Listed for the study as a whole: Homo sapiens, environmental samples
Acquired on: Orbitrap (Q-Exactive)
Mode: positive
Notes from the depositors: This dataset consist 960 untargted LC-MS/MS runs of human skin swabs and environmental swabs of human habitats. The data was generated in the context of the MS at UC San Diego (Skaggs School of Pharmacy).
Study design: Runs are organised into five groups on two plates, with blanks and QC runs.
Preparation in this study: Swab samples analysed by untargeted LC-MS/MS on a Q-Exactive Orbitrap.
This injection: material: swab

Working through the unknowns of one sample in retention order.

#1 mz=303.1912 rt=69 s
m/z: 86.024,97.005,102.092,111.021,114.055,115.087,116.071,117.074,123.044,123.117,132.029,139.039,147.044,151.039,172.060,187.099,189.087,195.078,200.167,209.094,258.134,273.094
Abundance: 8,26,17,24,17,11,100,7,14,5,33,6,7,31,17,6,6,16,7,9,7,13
ann: C3H4NO2+,-,C5H12NO+,-,C5H8NO2+,C5H11N2O+,C5H10NO2+,-,C7H7O2+,C9H15+,C4H6NO4+,C7H7O3+,C9H7O2+,C8H7O3+,C7H10NO4+,-,C7H13N2O4+,-,-,-,C12H20NO5+ loss of C2H7N,-
Call: Ion C14H27N2O5+, likely [M+H]+ of C14H26N2O5; structure open. Class: Carboxylic acids and derivatives. A better scan would help confirm this.
Ranked candidates for C14H26N2O5 [M+H]+: 9-[[(1S)-4-amino-1-carboxybutyl]amino]-9-oxononanoic acid, NCCCC(NC(=O)CCCCCCCC(=O)O)C(=O)O, p=0.26; other, p=0.74

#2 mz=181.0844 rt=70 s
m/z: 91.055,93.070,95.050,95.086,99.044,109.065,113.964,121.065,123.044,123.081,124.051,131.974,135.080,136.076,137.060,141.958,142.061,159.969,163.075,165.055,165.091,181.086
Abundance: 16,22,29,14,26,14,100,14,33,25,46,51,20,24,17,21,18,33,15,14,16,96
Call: Ion C10H13O3+, likely [M+H]+ of C10H12O3; structure open.

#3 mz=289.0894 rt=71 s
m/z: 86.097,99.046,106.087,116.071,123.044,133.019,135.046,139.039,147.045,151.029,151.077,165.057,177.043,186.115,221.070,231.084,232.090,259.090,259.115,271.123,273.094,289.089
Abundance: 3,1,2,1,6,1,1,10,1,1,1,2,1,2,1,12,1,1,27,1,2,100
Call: Fragments with one fitting formula: 116.071 C5H10NO2+, 106.087 C4H12NO2+, 86.097 C5H12N+.

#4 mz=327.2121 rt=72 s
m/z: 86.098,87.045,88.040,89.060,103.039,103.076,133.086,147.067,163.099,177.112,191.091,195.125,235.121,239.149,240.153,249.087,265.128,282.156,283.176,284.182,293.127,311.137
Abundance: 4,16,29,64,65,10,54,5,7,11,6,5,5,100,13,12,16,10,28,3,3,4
ann: -,C4H7O2+,C3H6NO2+,C4H9O2+,C4H7O3+,C5H11O2+,-,-,-,-,-,-,-,C10H23O6+ loss of C3H8N2O,-,-,-,C11H24NO7+ loss of C2H7N,C12H27O7+ loss of CH4N2,-,-,-
Call: Ion C13H31N2O7+, likely [M+NH4]+ of C13H27NO7; structure open.

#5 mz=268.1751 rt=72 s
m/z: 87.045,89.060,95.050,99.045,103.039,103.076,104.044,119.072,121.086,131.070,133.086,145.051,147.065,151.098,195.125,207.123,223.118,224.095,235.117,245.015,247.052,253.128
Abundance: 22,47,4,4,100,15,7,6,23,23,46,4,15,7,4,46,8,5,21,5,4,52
ann: C4H7O2+,C4H9O2+,-,-,C4H7O3+,C5H11O2+,-,-,C5H13O3+,C6H11O3+,-,-,C6H11O4+,-,-,C9H19O5+ loss of C2H7NO,C9H19O6+ loss of C2H7N,-,-,-,-,-
Call: Ion C11H26NO6+, likely [M+NH4]+ of C11H22O6; structure open.

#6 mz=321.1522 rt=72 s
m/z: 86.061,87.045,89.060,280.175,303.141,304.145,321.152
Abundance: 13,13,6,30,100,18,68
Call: Precursor loses H2O to 303.141. Fragments with one fitting formula: 89.060 C4H9O2+, 87.045 C4H7O2+, 86.061 C4H8NO+.

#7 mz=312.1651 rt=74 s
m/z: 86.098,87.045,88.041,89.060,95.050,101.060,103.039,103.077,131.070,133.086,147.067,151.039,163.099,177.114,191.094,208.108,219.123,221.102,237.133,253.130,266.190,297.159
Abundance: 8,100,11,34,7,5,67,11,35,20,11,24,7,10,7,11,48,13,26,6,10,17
ann: -,C4H7O2+,-,C4H9O2+,-,C5H9O2+,C4H7O3+,-,C6H11O3+,-,-,C8H7O3+,-,-,-,-,C10H19O5+ loss of C2H7NO3,C9H17O6+ loss of C3H9NO2,C10H21O6+ loss of C2H5NO2,-,-,-
Call: Ion formula probably C12H26NO8+. This spectrum alone may not be enough to confirm it.

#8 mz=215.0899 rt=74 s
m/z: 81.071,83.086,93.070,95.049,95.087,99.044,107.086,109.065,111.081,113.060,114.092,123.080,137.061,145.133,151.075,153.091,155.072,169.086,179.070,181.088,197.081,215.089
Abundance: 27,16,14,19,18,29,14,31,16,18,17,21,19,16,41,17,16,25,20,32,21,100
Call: Precursor loses 2 H2O to 179.070, CH2O2 to 169.086, CH2O2 + H2O to 151.075. Fragments with one fitting formula: 113.060 C6H9O2+, 111.081 C7H11O+, 109.065 C7H9O+, 107.086 C8H11+, 99.044 C5H7O2+, 95.049 C6H7O+, 93.070 C7H9+, 83.086 C6H11+.

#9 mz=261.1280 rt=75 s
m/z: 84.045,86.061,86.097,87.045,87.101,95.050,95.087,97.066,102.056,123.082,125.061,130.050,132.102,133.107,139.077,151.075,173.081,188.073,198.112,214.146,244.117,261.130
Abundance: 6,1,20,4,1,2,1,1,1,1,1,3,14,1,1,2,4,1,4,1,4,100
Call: Fragments with one fitting formula: 130.050 C5H8NO3+, 87.045 C4H7O2+, 86.097 C5H12N+, 84.045 C4H6NO+. Commonly read as 86.097 (leucine or isoleucine immonium), 84.045 (glutamate or glutamine fragment), though other structures fit.

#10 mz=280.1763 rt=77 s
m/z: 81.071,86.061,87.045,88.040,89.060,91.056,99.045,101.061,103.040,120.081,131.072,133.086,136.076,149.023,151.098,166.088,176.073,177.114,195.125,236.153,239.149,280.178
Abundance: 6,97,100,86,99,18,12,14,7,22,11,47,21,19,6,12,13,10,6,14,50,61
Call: Fragments with one fitting formula: 103.040 C4H7O3+, 89.060 C4H9O2+, 88.040 C3H6NO2+, 87.045 C4H7O2+, 86.061 C4H8NO+. Commonly read as 89.060 (polyethylene glycol unit), though other structures fit. Tentative formulas, best first: C12H26NO6+ 0.17.

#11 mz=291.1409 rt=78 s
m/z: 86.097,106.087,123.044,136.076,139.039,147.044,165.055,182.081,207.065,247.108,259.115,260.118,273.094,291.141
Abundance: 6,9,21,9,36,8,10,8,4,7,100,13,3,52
ann: -,-,C7H7O2+,-,C7H7O3+,-,-,-,-,-,C10H20NaO6+ loss of CH4O,-,-,precursor
Call: Ion formula probably C11H24NaO7+. Another ion of the same compound would help confirm this.

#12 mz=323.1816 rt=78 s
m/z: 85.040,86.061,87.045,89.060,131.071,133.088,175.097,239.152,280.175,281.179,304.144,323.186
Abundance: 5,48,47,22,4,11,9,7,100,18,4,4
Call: Fragments with one fitting formula: 89.060 C4H9O2+, 87.045 C4H7O2+, 86.061 C4H8NO+, 85.040 C3H5N2O+. Commonly read as 89.060 (polyethylene glycol unit), though other structures fit. Tentative formulas, best first: C13H27N2O7+ 0.25.

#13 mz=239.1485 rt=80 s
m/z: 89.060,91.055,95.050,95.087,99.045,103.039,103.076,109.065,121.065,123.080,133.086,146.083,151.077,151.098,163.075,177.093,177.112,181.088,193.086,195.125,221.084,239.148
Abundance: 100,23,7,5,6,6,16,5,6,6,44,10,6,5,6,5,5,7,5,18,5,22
ann: C4H9O2+,C7H7+,C6H7O+,-,C5H7O2+,C4H7O3+,C5H11O2+,C7H9O+,C8H9O+,C8H11O+,-,-,-,-,-,-,-,-,-,-,-,precursor
Call: Tentatively pentaethylene glycol, OCCOCCOCCOCCOCCO or a related isomer (C10H22O6, [M+H]+).
Ranked candidates for C10H22O6 [M+H]+: pentaethylene glycol, OCCOCCOCCOCCOCCO, p=0.43; other, p=0.57

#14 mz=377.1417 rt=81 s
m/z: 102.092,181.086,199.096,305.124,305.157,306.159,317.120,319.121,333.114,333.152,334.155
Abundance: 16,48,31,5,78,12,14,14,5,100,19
ann: -,C10H13O3+,C10H15O4+,C13H21O8+ loss of CH5NaO2,C12H26NaO7+ loss of C2O3,-,C12H22NaO8+ loss of C2H4O2,-,-,C13H26NaO8+ loss of CO2,-
Call: Ion C14H26NaO10+, likely [M+Na]+ of C14H26O10; structure open. Another ion of the same compound would help confirm this.

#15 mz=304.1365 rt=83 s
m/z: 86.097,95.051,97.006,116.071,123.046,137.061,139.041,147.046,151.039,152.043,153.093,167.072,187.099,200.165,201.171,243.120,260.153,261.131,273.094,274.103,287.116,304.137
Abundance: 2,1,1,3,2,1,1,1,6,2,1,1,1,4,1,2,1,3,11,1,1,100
ann: C5H12N+,-,-,C5H10NO2+,-,-,-,-,C8H7O3+,-,-,-,-,-,-,C10H20NaO5+ loss of CH3NO2,-,C10H22NaO6+ loss of HNCO,C10H18NaO7+ loss of CH5N,-,-,precursor
Call: [M+Na]+ of C11H23NO7; best candidate, uncertain: NC(=O)OCCOCCOCCOCCOCCO. Another ion of the same compound would help confirm this.

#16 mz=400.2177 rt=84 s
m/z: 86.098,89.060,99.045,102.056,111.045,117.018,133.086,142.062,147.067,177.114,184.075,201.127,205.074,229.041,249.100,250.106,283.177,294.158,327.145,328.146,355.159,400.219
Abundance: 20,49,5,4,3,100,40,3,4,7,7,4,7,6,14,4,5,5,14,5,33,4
ann: -,C4H9O2+,-,-,-,C4H5O4+,-,-,-,-,C12H10NO+,-,-,-,-,-,C12H27O7+,-,-,-,C14H27O10+ loss of C2H7N,precursor
Call: Ion C16H34NO10+, likely [M+NH4]+ of C16H30O10; structure open.
Ranked candidates for C16H30O10 [M+NH4]+: CCOCCOCCOCCOC(=O)C(=O)OCCOCCOCCO (in silico), p=0.09; CCOC(=O)C(=O)OCCOCCOCCOCCOCCOCCO (in silico), p=0.04; CCOCCOCCOCCOCCOCCOCCOC(=O)C(=O)O (in silico), p=0.04; other, p=0.83

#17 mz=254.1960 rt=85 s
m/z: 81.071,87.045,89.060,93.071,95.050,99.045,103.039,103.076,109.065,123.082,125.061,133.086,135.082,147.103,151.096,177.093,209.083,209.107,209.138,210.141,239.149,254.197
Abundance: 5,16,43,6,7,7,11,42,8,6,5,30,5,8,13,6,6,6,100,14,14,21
ann: -,C4H7O2+,C4H9O2+,-,-,-,C4H7O3+,C5H11O2+,C7H9O+,-,-,-,-,-,C6H15O4+,-,-,-,C9H21O5+ loss of C2H7N,-,-,precursor
Call: Ion C11H28NO5+, likely [M+NH4]+ of C11H24O5; structure open.

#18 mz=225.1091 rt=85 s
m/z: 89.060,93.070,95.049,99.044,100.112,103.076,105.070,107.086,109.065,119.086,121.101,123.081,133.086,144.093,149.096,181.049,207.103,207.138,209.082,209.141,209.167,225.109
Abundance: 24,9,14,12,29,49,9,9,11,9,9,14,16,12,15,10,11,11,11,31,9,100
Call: Fragments with one fitting formula: 103.076 C5H11O2+, 99.044 C5H7O2+, 89.060 C4H9O2+. Commonly read as 89.060 (polyethylene glycol unit), though other structures fit.

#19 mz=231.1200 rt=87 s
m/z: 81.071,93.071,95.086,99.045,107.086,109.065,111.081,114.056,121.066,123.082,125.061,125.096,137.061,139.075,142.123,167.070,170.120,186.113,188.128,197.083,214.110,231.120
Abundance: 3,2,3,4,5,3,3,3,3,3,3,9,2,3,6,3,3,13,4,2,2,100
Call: The ion is C9H20NaO5+. Another ion of the same compound would help confirm this.

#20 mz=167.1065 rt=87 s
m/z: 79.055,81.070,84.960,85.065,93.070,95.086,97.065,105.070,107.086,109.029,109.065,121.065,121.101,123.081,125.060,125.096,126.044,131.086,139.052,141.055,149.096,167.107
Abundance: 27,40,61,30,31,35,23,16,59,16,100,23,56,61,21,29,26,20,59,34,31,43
ann: C6H7+ loss of C4H8O2,C6H9+ loss of C4H6O2,-,C5H9O+ loss of C5H6O,C7H9+ loss of C3H6O2,C7H11+ loss of C3H4O2,C6H9O+ loss of C4H6O,C8H9+ loss of C2H6O2,C8H11+ loss of C2H4O2,C6H5O2+ loss of C4H10,C7H9O+ loss of C3H6O,C8H9O+ loss of C2H6O,C9H13+ loss of CH2O2,C8H11O+ loss of C2H4O,C7H9O2+ loss of C3H6,C8H13O+ loss of C2H2O,-,C10H11+ loss of 2 H2O,-,-,C10H13O+ loss of H2O,precursor
Call: Ion C10H15O2+, likely [M+H]+ of C10H14O2; structure open.

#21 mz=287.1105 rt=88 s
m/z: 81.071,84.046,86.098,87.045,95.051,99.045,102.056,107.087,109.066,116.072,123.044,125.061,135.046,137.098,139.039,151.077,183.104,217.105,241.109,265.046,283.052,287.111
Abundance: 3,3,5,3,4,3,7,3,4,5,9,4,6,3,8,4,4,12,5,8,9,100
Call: Fragments with one fitting formula: 102.056 C4H8NO2+.

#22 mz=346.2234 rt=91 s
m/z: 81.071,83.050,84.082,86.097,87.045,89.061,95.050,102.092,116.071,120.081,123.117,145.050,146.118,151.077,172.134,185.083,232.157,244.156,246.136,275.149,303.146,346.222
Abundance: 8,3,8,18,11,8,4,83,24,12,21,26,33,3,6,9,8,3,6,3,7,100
ann: -,-,-,C5H12N+,-,-,C6H7O+,C5H12NO+,C5H10NO2+,C8H10N+,C9H15+,C6H9O4+,C7H16NO2+,-,C9H18NO2+,C12H11NO+•,-,-,-,-,-,precursor
Call: Ion C17H32NO6+, likely [M+H]+ of C17H31NO6; structure open. A better scan would help confirm this.
Ranked candidates for C17H31NO6 [M+H]+: CC1(C)CC(OC(=O)CCC(=O)OCCO)CC(C)(C)N1CCO (in silico), p=0.11; CC1(C)CC(OCCOC(=O)CCC(=O)O)CC(C)(C)N1CCO (in silico), p=0.04; other, p=0.85
